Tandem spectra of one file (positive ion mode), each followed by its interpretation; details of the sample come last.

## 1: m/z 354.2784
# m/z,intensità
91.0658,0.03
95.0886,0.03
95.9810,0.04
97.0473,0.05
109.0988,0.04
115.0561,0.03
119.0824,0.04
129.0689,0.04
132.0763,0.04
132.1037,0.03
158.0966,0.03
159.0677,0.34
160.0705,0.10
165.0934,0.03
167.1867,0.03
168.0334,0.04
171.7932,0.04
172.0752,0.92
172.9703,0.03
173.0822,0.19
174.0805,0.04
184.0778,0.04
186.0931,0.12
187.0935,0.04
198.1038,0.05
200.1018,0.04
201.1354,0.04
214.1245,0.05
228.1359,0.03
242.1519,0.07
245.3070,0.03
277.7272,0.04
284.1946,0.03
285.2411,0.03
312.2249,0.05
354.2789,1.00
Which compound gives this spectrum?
Tentative composition C24H36NO+. A better scan would help confirm this. RT 483 s.
Peak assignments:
  129.0689: C10H9+
  172.0752: C11H10NO+ (loss of C13H26)
  242.1519: C16H20NO+ (loss of C8H16)
  354.2789: precursor

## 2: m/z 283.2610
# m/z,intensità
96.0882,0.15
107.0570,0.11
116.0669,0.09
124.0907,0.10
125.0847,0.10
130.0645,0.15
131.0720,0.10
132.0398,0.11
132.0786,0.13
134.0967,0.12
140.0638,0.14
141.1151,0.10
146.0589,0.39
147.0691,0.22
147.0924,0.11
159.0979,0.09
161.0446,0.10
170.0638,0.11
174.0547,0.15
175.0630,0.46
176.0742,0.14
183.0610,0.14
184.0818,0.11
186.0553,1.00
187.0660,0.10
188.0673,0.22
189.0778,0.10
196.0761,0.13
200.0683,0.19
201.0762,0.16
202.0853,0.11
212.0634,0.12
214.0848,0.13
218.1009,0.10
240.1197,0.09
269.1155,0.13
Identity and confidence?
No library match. Formula: undetermined. RT 540 s.

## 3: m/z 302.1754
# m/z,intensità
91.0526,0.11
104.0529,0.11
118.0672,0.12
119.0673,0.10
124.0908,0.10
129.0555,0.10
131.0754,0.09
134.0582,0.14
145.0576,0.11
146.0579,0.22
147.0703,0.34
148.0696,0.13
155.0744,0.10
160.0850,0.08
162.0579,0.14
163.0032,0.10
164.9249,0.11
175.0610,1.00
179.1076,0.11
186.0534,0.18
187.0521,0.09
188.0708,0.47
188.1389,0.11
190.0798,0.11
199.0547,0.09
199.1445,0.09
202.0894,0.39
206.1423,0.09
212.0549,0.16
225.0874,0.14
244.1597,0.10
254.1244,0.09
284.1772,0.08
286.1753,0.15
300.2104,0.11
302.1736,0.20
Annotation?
Ion formula C18H24NO3+; adduct and structure open. RT 505 s.

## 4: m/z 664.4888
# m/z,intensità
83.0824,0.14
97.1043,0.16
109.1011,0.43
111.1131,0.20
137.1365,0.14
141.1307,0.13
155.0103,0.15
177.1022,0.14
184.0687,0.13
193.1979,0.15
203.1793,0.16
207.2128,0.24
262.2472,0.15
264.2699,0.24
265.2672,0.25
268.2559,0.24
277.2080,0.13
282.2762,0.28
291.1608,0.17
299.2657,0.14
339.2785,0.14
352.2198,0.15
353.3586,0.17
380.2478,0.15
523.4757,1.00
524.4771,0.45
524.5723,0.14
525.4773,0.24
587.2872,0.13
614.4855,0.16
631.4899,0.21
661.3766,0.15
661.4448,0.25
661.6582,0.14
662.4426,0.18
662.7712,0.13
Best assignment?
Tentative composition C35H71NO8P+. RT 601 s.

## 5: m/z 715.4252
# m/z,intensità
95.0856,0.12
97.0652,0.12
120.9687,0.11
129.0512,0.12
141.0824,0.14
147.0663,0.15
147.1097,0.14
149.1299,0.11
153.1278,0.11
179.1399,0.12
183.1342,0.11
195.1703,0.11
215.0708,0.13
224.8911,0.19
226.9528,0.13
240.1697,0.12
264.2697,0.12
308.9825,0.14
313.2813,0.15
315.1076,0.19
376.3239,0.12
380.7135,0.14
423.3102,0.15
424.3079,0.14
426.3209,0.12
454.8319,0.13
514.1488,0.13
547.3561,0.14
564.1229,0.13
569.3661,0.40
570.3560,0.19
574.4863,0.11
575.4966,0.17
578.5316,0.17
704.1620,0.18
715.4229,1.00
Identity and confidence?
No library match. Formula: undetermined. Losses from the precursor: C6H10O4 to 569.3661. Small ions: 153.1278 C10H17O+, 95.0856 C7H11+. RT 476 s.

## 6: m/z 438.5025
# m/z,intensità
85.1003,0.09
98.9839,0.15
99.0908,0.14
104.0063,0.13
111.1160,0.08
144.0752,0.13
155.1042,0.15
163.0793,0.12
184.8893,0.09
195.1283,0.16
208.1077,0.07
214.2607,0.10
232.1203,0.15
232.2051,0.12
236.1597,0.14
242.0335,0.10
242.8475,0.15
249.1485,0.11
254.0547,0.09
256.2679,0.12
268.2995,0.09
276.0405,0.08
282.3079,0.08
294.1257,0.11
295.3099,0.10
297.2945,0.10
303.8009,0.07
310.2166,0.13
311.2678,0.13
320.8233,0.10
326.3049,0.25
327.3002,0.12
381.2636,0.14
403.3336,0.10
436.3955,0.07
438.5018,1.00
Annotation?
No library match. Formula: undetermined. Small ions: 144.0752 C5H10N3O2+, 111.1160 C8H15+, 99.0908 C5H11N2+, 85.1003 C6H13+. RT 558 s.

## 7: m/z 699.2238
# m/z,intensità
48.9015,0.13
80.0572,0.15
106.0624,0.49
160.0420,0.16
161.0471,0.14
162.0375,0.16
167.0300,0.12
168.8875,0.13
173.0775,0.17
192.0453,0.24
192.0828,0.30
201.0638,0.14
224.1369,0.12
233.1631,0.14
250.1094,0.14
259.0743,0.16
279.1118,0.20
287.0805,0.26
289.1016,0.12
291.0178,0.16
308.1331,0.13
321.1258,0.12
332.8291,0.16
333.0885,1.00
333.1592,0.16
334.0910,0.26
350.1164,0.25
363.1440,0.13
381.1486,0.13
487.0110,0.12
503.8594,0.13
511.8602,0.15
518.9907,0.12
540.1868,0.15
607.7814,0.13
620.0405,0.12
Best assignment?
[M+H]+ of C32H38N6O8S2; probably CC1(C)SC(C(NC(=O)C(N)c2ccccc2)C(=O)NC(C(=O)NC2C(=O)N3C2SC(C)(C)C3C(=O)O)c2ccccc2)NC1C(=O)O or a near isomer. RT 265 s.
Possible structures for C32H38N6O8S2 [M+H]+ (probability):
  CC1(C)SC(C(NC(=O)C(N)c2ccccc2)C(=O)NC(C(=O)NC2C(=O)N3C2SC(C)(C)C3C(=O)O)c2ccccc2)NC1C(=O)O, p=71%
  other, p=29%
Peak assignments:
  160.0420: C6H10NO2S+
  162.0375: C9H8NS+
  192.0828: C11H14NS+
  233.1631: C14H21N2O+
  487.0110: C18H11N6O7S2+

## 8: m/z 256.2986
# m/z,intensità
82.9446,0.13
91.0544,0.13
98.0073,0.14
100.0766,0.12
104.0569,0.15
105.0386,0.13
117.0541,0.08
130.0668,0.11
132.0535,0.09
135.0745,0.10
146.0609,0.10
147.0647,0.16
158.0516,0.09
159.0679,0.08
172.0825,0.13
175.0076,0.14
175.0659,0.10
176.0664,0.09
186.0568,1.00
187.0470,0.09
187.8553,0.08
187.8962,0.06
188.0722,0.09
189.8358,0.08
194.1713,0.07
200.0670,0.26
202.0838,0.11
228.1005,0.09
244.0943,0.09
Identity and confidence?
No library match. Formula: undetermined. RT 461 s.

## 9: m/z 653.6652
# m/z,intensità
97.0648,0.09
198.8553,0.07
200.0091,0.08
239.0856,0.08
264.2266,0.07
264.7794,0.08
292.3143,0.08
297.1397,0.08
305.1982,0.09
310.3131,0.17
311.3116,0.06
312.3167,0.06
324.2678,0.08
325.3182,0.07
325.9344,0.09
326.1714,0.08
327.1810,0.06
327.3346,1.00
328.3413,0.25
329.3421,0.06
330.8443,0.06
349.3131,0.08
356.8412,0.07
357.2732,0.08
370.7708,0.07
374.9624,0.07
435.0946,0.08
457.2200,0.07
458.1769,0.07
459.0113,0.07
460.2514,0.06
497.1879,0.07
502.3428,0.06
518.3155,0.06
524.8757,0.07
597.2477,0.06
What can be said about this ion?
Tentative composition C40H85N4O2+. A better scan would help confirm this. RT 405 s.
Peak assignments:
  97.0648: C6H9O+
  325.3182: C20H41N2O+
  327.3346: C20H43N2O+

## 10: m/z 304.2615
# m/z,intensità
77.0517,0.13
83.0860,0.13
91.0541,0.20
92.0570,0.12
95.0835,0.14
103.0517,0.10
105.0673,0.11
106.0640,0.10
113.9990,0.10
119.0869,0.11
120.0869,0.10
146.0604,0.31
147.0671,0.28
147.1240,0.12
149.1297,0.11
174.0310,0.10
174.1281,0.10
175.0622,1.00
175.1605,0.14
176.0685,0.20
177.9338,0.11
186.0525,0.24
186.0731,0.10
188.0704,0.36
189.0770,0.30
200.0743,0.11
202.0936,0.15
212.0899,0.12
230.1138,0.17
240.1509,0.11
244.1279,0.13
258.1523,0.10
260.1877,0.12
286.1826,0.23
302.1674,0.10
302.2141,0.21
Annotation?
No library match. Formula: undetermined. Small ions: 174.1281 C12H16N+, 91.0541 C7H7+, 83.0860 C6H11+. Often a marker: 91.0541 (benzyl or tropylium); isomers are possible. RT 509 s.

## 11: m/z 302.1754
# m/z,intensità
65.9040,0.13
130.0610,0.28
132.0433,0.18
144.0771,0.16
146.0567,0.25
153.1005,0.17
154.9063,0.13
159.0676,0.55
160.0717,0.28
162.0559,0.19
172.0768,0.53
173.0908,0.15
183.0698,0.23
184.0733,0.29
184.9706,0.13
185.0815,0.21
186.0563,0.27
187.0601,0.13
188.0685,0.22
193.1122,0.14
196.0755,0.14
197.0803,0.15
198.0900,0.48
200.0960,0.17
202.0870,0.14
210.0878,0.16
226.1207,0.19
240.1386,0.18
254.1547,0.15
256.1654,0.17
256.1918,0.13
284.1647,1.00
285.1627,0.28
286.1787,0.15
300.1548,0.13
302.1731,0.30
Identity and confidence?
Ion formula C18H24NO3+; adduct and structure open. RT 278 s.

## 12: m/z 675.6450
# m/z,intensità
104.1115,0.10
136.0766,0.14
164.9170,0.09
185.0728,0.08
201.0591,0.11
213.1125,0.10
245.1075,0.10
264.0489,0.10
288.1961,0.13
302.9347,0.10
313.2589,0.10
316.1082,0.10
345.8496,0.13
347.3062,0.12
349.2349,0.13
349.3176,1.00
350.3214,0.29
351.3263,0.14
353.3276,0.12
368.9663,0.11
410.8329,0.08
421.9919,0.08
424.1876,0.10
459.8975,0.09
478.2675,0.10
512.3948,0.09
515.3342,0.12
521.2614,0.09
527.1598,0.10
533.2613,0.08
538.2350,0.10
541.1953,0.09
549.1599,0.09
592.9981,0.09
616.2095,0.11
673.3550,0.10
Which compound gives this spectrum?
Tentative composition C40H84N4NaO2+. This ion alone may not settle the call. RT 405 s.
Peak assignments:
  136.0766: C8H10NO+
  347.3062: C22H39N2O+
  353.3276: C20H41N4O+

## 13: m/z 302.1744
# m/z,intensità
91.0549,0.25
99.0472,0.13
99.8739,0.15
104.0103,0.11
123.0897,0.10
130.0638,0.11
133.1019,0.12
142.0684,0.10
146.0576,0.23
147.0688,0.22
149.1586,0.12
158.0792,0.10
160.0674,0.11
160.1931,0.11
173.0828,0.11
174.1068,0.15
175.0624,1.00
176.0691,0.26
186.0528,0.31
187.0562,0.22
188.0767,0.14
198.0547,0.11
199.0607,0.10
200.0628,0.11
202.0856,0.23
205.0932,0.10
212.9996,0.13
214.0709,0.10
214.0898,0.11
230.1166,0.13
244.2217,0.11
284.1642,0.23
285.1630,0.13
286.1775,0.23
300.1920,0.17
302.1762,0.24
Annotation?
Ion C18H24NO3+, likely [M+H]+ of C18H23NO3; structure open. RT 710 s.
Peak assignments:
  91.0549: C7H7+
  130.0638: C9H8N+ (loss of C9H16O3)
  133.1019: C10H13+ (loss of C8H11NO3)
  176.0691: C10H10NO2+ (loss of C8H14O)
  186.0528: C11H8NO2+ (loss of C7H16O)
  202.0856: C12H12NO2+ (loss of C6H12O)
  230.1166: C14H16NO2+ (loss of C4H8O)
  284.1642: C18H22NO2+ (loss of H2O)
  302.1762: precursor

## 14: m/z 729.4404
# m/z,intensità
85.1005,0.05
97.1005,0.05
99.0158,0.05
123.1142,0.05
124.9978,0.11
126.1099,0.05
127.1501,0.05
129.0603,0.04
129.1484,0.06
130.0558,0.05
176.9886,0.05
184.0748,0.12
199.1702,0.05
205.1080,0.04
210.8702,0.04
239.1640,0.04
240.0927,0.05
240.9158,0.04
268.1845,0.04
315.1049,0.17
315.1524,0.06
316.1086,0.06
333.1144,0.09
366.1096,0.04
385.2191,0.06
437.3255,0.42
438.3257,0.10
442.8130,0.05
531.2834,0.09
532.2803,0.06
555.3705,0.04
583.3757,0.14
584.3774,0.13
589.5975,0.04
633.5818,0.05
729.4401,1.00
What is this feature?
Tentative composition C36H66NaO13+. This ion alone may not settle the call. RT 494 s.
Peak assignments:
  85.1005: C6H13+
  97.1005: C7H13+
  176.9886: CH5O10+
  199.1702: C12H23O2+
  205.1080: C9H17O5+
  239.1640: C14H23O3+
  583.3757: C30H56NaO9+ (loss of C6H10O4)
  729.4401: precursor

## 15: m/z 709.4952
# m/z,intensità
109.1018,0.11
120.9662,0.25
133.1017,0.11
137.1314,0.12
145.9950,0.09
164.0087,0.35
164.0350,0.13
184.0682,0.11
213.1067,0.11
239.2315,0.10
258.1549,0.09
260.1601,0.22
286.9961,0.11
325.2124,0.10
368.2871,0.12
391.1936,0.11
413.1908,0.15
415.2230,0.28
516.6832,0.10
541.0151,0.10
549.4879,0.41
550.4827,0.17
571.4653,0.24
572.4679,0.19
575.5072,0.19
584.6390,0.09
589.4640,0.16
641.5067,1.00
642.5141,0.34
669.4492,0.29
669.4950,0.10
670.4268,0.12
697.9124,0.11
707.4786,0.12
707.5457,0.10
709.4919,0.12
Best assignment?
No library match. Formula: undetermined. Small ions: 133.1017 C10H13+, 109.1018 C8H13+. RT 650 s.

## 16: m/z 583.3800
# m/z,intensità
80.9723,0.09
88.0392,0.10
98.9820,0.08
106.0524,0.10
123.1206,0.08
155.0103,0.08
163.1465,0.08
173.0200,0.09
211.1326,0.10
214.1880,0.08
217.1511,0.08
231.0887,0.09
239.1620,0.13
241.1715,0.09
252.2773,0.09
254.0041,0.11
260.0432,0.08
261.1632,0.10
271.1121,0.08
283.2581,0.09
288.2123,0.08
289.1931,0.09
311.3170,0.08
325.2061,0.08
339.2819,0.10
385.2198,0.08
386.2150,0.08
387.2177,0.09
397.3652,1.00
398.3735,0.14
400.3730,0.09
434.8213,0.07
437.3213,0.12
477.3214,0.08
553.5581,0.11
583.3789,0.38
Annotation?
Tentatively the lipid LPS 22:0 (C28H56NO9P, [M+H]+). The selected precursor is its M+1 isotope peak. RT 529 s.

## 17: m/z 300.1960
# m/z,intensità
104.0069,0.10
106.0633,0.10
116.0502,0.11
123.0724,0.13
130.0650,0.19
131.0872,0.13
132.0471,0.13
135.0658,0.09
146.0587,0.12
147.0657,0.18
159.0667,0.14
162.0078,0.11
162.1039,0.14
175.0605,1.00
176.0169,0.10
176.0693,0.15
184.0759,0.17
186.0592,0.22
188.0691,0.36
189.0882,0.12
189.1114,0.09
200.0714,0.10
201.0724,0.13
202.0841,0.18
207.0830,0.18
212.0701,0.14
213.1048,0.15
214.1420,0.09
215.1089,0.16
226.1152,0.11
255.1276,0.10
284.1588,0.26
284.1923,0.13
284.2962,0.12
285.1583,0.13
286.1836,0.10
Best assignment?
Tentative composition C19H26NO2+. Some main peaks are unassigned, so the spectrum may be mixed. RT 659 s.

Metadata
Study organism: Homo sapiens
MS platform: maXis
Preparation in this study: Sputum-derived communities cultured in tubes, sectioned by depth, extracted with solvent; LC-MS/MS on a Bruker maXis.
Material: sputum culture section
Treatment: untreated
Dataset: 3D WinCF Tubes
Accession: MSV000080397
